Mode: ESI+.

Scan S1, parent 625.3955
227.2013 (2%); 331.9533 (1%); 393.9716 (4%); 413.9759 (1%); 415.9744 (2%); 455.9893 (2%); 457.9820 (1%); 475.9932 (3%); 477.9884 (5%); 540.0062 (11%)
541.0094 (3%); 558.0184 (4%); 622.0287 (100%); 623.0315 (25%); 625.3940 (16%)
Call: Ion formula probably C34H57O10+. The call may need more than this one scan. Some main peaks are unassigned, so the spectrum may be mixed. Retention 9.6 min.

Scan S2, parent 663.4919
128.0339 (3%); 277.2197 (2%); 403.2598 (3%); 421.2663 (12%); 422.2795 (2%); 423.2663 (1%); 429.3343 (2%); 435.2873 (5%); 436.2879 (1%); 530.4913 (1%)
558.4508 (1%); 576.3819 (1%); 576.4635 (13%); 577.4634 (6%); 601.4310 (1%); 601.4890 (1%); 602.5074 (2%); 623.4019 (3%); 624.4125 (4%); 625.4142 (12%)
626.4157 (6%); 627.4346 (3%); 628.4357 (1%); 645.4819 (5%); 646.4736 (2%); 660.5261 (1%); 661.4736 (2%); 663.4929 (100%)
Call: Ion formula probably C36H68N2NaO7+. Retention 9.8 min.

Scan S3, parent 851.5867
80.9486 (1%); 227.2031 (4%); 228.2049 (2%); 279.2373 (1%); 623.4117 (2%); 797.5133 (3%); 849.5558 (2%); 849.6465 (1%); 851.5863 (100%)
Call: The ion is C46H84NaO12+. Another ion of the same compound would help confirm this. Retention 9.4 min.

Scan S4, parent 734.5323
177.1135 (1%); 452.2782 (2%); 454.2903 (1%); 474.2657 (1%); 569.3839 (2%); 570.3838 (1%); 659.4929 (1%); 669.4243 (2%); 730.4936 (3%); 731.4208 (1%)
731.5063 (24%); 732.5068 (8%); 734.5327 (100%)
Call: Ion formula probably C44H73NNaO6+. This scan alone may not settle the call. Retention 9.9 min.

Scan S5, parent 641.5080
106.0515 (28%) C3H8NO3+; 145.0618 (49%) C5H9N2O3+; 163.0738 (9%) C5H11N2O4+; 219.2103 (13%); 237.2223 (100%) C16H29O+; 238.2256 (14%); 251.2400 (10%) C17H31O+; 266.2477 (48%); 267.2515 (15%); 280.2653 (12%) C18H34NO+
294.2453 (69%) C18H32NO2+; 295.2448 (14%) C22H31+; 308.2595 (10%) C19H34NO2+; 312.2564 (28%) C18H34NO3+; 313.2572 (10%); 324.2028 (14%) C14H30NO7+; 381.2760 (36%) C21H37N2O4+; 382.2813 (11%); 399.2864 (53%) C21H39N2O5+; 601.4222 (29%)
602.4275 (23%); 603.4379 (56%); 604.4421 (22%); 605.4490 (27%); 606.4537 (11%); 638.5834 (27%); 639.0963 (10%); 639.5917 (27%)
Call: C36H69N2O7+; most likely C36H68N2O7 as [M+H]+. No structure assigned. Class: Carboxylic acids and derivatives. (p = 0.94). Retention 9.8 min.
Ranked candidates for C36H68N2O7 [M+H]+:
  Topostin D (D640), CCCCCCCCCCCCCC(CC(=O)NCC(=O)NC(CO)C(=O)O)OC(=O)CCCCCCCCCCCC(C)C (0.21)
  CC(C)CCCCCCCCCCCC(=O)OC(CCCCCCCCCCC(C)C)CC(=O)NCC(=O)NC(CO)C(=O)O (0.20)
  NAGlySer 15:0/16:0, CCCCCCCCCCCCCCC(=O)OC(CCCCCCCC)CCCCCCC(=O)NCC(=O)NC(CO)C(=O)O (0.13)
  something else (0.46)

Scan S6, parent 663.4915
128.0343 (3%) C5H6NO3+; 133.0872 (2%); 161.1315 (1%); 242.8475 (1%); 277.2123 (1%) C13H29N2O4+; 334.2368 (2%) C18H33NNaO3+; 344.2248 (1%); 403.2599 (3%) C21H36N2NaO4+; 421.2693 (11%) C21H38N2NaO5+; 422.2729 (3%)
435.2812 (2%); 530.4570 (1%); 558.4529 (2%); 576.4600 (13%) C33H63NNaO5+ loss of C3H5NO2; 577.4617 (4%); 601.4957 (2%) C35H66N2NaO4+ loss of CH2O3; 624.4078 (1%); 625.4189 (3%); 626.4242 (2%); 627.4387 (3%)
628.4350 (1%); 630.4406 (1%); 645.4813 (4%) C36H66N2NaO6+ loss of H2O; 646.4828 (1%); 660.4754 (1%); 661.4582 (1%); 661.5222 (1%); 663.4921 (100%) C36H68N2NaO7+ (precursor)
Call: Tentatively Topostin D (D640), CCCCCCCCCCCCCC(CC(=O)NCC(=O)NC(CO)C(=O)O)OC(=O)CCCCCCCCCCCC(C)C or a related isomer (C36H68N2O7, [M+Na]+). Class: Carboxylic acids and derivatives. (p = 0.52). Retention 9.9 min.
Ranked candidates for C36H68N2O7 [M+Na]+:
  CC(C)CCCCCCCCCCCC(=O)OC(CCCCCCCCCCC(C)C)CC(=O)NCC(=O)NC(CO)C(=O)O (0.30)
  Topostin D (D640), CCCCCCCCCCCCCC(CC(=O)NCC(=O)NC(CO)C(=O)O)OC(=O)CCCCCCCCCCCC(C)C (0.11)
  NAGlySer 15:0/16:0, CCCCCCCCCCCCCCC(=O)OC(CCCCCCCC)CCCCCCC(=O)NCC(=O)NC(CO)C(=O)O (0.04)
  CC(C)CCCCCCCCCCCC(CC(=O)NCC(=O)NC(CO)C(=O)O)OC(=O)CCCCCCCCCCC(C)C (in silico) (0.03)
  something else (0.52)

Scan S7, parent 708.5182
309.2560 (1%); 337.2514 (1%) C22H34NaO+; 355.2632 (1%); 414.2950 (1%); 430.2972 (1%); 452.2767 (2%); 453.2812 (1%); 569.3849 (1%); 570.3912 (1%); 633.4796 (1%)
634.5055 (1%); 708.5176 (100%) C42H71NNaO6+ (precursor)
Call: C42H71NNaO6+; most likely C42H71NO6 as [M+Na]+. No structure assigned. Class: Steroids and steroid derivatives. Another ion of the same compound would help confirm this. (p = 0.91). Retention 9.9 min.

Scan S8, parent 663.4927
128.0337 (4%) C3H7NNaO3+; 133.0870 (1%); 277.2170 (1%); 334.2349 (2%); 335.2379 (1%); 403.2614 (1%) C21H36N2NaO4+; 421.2681 (12%) C21H38N2NaO5+; 422.2704 (3%); 435.2810 (1%); 436.2909 (1%)
558.4491 (2%); 576.4622 (11%); 577.4653 (5%); 578.4553 (1%); 579.4606 (1%) C33H64NaO6+ loss of C3H4N2O; 601.4929 (1%) C35H66N2NaO4+ loss of CH2O3; 623.4096 (1%); 624.3998 (1%); 625.4183 (2%); 626.4260 (1%)
627.4365 (1%); 628.4441 (1%); 645.4816 (4%) C36H66N2NaO6+ loss of H2O; 646.4801 (1%); 647.5081 (1%); 660.5307 (1%); 663.4924 (100%) C36H68N2NaO7+ (precursor)
Call: Tentatively Topostin D (D640), CCCCCCCCCCCCCC(CC(=O)NCC(=O)NC(CO)C(=O)O)OC(=O)CCCCCCCCCCCC(C)C or a related isomer (C36H68N2O7, [M+Na]+). Class: Carboxylic acids and derivatives. (p = 0.52). Retention 9.8 min.
Ranked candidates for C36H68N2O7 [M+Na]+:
  CC(C)CCCCCCCCCCCC(=O)OC(CCCCCCCCCCC(C)C)CC(=O)NCC(=O)NC(CO)C(=O)O (0.30)
  Topostin D (D640), CCCCCCCCCCCCCC(CC(=O)NCC(=O)NC(CO)C(=O)O)OC(=O)CCCCCCCCCCCC(C)C (0.11)
  NAGlySer 15:0/16:0, CCCCCCCCCCCCCCC(=O)OC(CCCCCCCC)CCCCCCC(=O)NCC(=O)NC(CO)C(=O)O (0.04)
  CC(C)CCCCCCCCCCCC(CC(=O)NCC(=O)NC(CO)C(=O)O)OC(=O)CCCCCCCCCCC(C)C (in silico) (0.03)
  something else (0.52)

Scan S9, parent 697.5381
123.1142 (1%); 147.1174 (1%) C11H15+; 223.0681 (1%); 227.2040 (3%) C14H27O2+; 264.2708 (5%); 321.2442 (2%); 323.2071 (1%); 323.2560 (11%) C18H36NaO3+; 324.2592 (2%); 357.2824 (1%) C24H37O2+
397.2742 (4%) C24H38NaO3+; 414.2987 (4%); 415.3044 (2%); 524.5395 (1%); 679.5167 (1%); 680.5399 (1%) C42H73NaO5+•; 680.5928 (1%); 694.4865 (1%); 694.5728 (1%); 695.4718 (2%)
695.5114 (2%); 697.5375 (100%) C42H74NaO6+ (precursor)
Call: C42H74NaO6+; most likely C42H74O6 as [M+Na]+. No structure assigned. Class: Steroids and steroid derivatives. This scan alone may not settle the call. (p = 0.75). Retention 9.6 min.
Ranked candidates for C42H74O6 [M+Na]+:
  CCCCCCC(O)CCCCCCCCCCC(=O)OC1CCC2(C)C(CCC3C2CC(O)C2(C)C(C(C)CCC(=O)O)CCC32)C1 (in silico) (0.10)
  CCCCCCC(O)CCCCCCCCCCC(=O)OC1CCC2(C)C(C1)CC(O)C1C2CCC2(C)C(C(C)CCC(=O)O)CCC12 (in silico) (0.03)
  something else (0.87)

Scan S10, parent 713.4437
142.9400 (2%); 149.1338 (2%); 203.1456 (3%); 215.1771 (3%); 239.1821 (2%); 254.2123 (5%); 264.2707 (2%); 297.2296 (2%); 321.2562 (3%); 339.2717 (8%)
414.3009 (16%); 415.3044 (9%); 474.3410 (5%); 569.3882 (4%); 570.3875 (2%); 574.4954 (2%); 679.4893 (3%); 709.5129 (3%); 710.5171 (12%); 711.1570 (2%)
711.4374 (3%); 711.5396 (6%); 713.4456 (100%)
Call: Ion formula probably C36H66NaO12+. Another ion of the same compound would help confirm this. Retention 9.9 min.

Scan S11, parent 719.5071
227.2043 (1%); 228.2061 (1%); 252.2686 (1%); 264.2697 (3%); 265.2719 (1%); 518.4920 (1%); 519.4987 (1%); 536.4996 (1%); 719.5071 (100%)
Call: The ion is C40H72NaO9+. Another ion of the same compound would help confirm this. Retention 9.5 min.

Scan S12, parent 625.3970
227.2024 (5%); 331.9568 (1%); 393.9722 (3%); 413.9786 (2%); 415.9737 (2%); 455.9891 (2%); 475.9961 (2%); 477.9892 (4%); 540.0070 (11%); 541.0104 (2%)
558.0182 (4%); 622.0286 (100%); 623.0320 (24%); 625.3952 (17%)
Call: Ion formula probably C34H57O10+. The call may need more than this one scan. Some main peaks are unassigned, so the spectrum may be mixed. Retention 9.6 min.

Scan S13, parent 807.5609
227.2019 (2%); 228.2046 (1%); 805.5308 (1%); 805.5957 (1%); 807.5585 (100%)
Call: The ion is C44H80NaO11+. Another ion of the same compound would help confirm this. Retention 9.4 min.

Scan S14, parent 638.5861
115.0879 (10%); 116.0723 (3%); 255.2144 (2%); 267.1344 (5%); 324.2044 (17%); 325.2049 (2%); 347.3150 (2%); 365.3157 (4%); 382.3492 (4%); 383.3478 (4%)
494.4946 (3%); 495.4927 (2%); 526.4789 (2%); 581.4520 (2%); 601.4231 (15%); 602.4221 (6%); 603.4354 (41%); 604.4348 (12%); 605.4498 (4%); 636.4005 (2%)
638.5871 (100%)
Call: Small ions: 116.0723 C5H10NO2+, 115.0879 C5H11N2O+. Formula: undetermined. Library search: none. Retention 9.5 min.

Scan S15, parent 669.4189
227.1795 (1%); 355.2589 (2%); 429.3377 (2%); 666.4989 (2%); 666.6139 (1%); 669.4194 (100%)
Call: Ion formula probably C34H62NaO11+. Another ion of the same compound would help confirm this. Retention 9.8 min.

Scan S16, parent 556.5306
81.0730 (10%); 95.0884 (7%); 135.1164 (5%); 165.1703 (5%); 240.2739 (8%); 252.2699 (16%) C17H34N+; 253.2670 (6%); 264.2684 (11%); 266.2862 (45%) C18H36N+; 270.2807 (50%) C17H36NO+
271.2838 (9%); 276.1324 (5%); 282.2827 (7%) C18H36NO+; 284.2973 (38%) C18H38NO+; 285.3053 (15%); 312.2892 (6%); 326.3033 (10%); 356.0727 (5%); 520.5124 (38%) C34H66NO2+ loss of 2 H2O; 521.5089 (8%)
536.5064 (14%); 538.5179 (100%); 539.5269 (39%); 540.5215 (16%); 556.5311 (10%) C34H70NO4+ (precursor)
Call: The ion is C34H70NO4+. Class: Sphingolipids. This scan alone may not settle the call. (p = 0.96). Retention 10.0 min.

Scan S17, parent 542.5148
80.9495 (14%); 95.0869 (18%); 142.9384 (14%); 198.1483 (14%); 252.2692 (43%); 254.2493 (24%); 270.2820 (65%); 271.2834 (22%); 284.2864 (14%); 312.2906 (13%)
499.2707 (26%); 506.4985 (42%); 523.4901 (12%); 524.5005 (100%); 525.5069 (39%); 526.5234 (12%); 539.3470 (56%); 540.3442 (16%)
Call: Neutral losses: 2 H2O to 506.4985. Small ions: 95.0869 C7H11+. Formula: undetermined. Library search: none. Retention 9.9 min.

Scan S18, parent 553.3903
236.2376 (1%); 250.2540 (4%); 262.2543 (17%); 263.1998 (8%) C15H28NaO2+; 263.2591 (4%); 264.2056 (1%); 264.2671 (3%); 280.2628 (2%); 312.1737 (3%); 313.1818 (100%) C15H30NaO3S+
314.1846 (19%); 315.1813 (5%); 536.5023 (2%); 550.6268 (8%); 551.6313 (5%); 553.3896 (50%) C30H58NaO5S+ (precursor)
Call: Ion formula probably C30H58NaO5S+. (p = 0.71). Retention 9.9 min.
Ranked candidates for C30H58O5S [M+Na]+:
  Didodecyl 3,3'-sulphinylbispropionate, CCCCCCCCCCCCOC(=O)CC[S+]([O-])CCC(=O)OCCCCCCCCCCCC (0.37)
  something else (0.63)

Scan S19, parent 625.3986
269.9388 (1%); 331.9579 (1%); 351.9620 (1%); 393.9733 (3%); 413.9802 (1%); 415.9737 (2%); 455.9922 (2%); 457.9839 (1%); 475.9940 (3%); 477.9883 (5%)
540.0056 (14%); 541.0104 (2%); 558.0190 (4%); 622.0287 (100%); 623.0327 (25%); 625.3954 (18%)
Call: Ion formula probably C32H58NaO10+. Another ion of the same compound would help confirm this. Some main peaks are unassigned, so the spectrum may be mixed. Retention 9.8 min.

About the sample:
Species: Homo sapiens
Instrument: maXis
Preparation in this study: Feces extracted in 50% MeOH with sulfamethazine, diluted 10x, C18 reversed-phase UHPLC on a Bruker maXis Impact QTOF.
Material: feces
Clinical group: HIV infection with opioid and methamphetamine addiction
Extract: 50% methanol
Treatment: with buffer
Method: C18 RP-UHPLC, Bruker maXis Impact
Data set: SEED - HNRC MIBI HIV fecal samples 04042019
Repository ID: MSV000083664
